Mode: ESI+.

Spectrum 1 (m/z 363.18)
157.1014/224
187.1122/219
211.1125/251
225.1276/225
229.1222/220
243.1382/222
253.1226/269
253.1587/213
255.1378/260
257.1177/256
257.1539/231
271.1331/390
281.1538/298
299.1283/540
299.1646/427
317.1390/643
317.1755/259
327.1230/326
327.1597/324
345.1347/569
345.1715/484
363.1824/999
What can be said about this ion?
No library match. Formula: undetermined. Retention time: 5.1 min.

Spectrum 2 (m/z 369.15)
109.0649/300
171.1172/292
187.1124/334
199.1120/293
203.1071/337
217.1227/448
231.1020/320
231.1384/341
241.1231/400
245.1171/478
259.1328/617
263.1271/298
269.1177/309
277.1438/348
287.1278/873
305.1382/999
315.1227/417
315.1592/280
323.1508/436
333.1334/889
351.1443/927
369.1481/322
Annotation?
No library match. Formula: undetermined. By mass alone: 171.1172 C13H15+, 109.0649 C7H9O+. Retention time: 5.0 min.

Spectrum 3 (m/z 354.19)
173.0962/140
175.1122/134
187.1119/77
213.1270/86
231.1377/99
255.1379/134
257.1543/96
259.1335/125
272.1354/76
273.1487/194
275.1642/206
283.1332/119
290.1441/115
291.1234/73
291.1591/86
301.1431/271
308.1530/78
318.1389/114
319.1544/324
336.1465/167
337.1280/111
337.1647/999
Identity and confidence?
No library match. Formula: undetermined. Retention time: 5.3 min.

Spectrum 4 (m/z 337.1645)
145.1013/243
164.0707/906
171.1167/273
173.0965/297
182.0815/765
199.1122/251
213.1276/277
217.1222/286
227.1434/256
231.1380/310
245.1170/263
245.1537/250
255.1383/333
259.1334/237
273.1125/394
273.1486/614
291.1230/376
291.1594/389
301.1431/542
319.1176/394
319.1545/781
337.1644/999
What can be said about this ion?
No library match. Formula: undetermined. By mass alone: 171.1167 C13H15+. Retention time: 5.3 min.

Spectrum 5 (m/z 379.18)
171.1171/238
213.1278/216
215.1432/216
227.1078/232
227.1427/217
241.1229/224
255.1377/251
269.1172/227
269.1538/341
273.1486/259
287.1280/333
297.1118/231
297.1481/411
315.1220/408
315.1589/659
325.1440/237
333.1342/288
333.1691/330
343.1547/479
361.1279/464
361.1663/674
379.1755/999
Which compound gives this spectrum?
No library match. Formula: undetermined. By mass alone: 171.1171 C13H15+. Retention time: 5.2 min.

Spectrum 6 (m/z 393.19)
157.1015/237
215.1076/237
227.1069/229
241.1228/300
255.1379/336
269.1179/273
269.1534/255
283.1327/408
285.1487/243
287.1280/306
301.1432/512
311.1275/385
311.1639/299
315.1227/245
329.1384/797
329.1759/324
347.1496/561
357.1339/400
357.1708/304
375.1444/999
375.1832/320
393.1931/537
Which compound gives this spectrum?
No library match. Formula: undetermined. Retention time: 5.2 min.

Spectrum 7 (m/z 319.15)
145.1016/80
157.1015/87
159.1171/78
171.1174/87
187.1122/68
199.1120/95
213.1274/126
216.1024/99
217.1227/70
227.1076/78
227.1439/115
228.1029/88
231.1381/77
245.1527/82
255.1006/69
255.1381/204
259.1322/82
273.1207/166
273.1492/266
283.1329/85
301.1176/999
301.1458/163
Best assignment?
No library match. Formula: undetermined. By mass alone: 171.1174 C13H15+, 159.1171 C12H15+. Retention time: 5.2 min.

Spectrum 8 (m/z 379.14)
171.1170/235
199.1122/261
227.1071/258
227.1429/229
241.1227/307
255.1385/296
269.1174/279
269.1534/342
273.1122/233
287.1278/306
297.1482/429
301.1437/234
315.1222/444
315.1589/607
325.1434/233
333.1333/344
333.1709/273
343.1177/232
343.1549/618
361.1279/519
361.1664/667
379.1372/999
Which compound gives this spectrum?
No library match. Formula: undetermined. By mass alone: 171.1170 C13H15+. Retention time: 5.1 min.

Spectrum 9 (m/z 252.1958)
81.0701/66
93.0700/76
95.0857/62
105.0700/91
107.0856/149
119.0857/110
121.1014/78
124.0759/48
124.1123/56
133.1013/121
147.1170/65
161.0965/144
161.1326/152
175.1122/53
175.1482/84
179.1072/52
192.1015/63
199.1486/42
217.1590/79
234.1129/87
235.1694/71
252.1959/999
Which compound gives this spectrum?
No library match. Formula: undetermined. By mass alone: 161.1326 C12H17+, 147.1170 C11H15+, 124.1123 C8H14N+, 124.0759 C7H10NO+, 121.1014 C9H13+, 119.0857 C9H11+, 107.0856 C8H11+, 105.0700 C8H9+, 95.0857 C7H11+, 93.0700 C7H9+, 81.0701 C6H9+. Retention time: 5.3 min.

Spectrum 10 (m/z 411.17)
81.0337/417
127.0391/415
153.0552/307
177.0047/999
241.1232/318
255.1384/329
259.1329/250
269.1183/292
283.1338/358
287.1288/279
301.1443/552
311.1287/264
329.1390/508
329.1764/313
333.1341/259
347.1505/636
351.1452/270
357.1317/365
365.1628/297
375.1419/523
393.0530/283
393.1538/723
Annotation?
Likely calcium adduct ion: CaC14H33N3O6S+. Retention time: 5.2 min.

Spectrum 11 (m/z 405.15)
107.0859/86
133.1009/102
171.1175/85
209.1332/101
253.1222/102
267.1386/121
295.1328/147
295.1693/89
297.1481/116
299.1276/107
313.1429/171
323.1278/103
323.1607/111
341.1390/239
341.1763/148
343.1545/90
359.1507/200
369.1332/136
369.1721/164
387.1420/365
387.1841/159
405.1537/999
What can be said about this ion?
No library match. Formula: undetermined. By mass alone: 171.1175 C13H15+, 107.0859 C8H11+. Retention time: 5.0 min.

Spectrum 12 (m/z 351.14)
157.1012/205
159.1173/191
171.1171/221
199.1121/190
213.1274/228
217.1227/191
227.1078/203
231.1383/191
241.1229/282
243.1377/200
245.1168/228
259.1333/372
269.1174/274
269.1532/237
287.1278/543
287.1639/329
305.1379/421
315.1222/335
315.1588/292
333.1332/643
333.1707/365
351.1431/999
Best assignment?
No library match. Formula: undetermined. By mass alone: 171.1171 C13H15+, 159.1173 C12H15+. Retention time: 5.3 min.

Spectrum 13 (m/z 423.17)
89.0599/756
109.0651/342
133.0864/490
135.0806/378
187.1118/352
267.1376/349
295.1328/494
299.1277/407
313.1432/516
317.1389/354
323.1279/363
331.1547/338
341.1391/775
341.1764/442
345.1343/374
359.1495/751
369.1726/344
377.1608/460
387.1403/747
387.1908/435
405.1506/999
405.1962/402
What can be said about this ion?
Reads as metal adduct ion. A better scan would help confirm this. Retention time: 5.1 min.

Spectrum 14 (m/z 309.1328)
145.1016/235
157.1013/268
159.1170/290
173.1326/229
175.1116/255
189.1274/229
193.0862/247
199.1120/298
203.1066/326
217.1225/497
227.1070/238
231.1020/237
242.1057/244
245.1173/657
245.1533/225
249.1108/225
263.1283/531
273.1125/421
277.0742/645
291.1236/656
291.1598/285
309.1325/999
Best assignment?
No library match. Formula: undetermined. By mass alone: 173.1326 C13H17+, 159.1170 C12H15+. Retention time: 5.1 min.

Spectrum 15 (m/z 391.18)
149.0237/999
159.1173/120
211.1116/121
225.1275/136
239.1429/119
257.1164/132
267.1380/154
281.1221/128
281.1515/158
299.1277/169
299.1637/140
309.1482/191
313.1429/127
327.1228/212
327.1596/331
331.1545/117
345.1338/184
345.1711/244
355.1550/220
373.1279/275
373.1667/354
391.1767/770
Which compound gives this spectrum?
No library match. Formula: undetermined. By mass alone: 159.1173 C12H15+. Retention time: 5.2 min.

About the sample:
Source given for the study: environmental samples
MS platform: Q Exactive
Method: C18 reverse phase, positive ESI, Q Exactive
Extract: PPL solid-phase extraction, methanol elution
Material: seawater dissolved organic matter
Project: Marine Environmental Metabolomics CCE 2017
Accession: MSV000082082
